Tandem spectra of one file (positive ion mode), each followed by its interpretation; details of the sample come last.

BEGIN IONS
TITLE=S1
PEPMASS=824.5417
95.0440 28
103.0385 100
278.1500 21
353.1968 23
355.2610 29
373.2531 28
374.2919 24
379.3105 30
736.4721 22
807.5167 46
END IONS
Precursor loses NH3 to 807.5167. Low-mass fragments fit 103.0385 C4H7O3+. RT 25.2 min.

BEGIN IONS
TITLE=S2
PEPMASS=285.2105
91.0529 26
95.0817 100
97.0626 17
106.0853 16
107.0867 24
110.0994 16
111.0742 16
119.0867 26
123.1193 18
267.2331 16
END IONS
Low-mass fragments fit 107.0867 C8H11+, 106.0853 C4H12NO2+. RT 25.3 min.

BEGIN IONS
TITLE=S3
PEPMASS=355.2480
91.0554 4 C7H7+
105.0715 4 C8H9+
277.2198 9 C18H29O2+ loss of C2H6O3
278.2279 4
295.2260 13 C18H31O3+ loss of C2H4O2
301.2330 6
302.2202 4
319.2282 13 C20H31O3+ loss of 2 H2O
337.2305 6
355.2457 100 C20H35O5+ precursor
END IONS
Ion formula probably C20H35O5+. Confidence 0.73. RT 25.6 min.

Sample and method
Sample origin: Micromonospora aurantiaca
Acquired on: micrOTOF-Q II
Preparation in this study: Cultivation in A1 liquid medium, ethyl acetate extraction, LC-MS on micrOTOF-Q II.
Run details: extract: ethyl acetate; material: culture extract; medium: A1 liquid medium
Data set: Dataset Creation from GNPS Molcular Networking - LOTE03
Keywords: Marine, Bacteria
Accession: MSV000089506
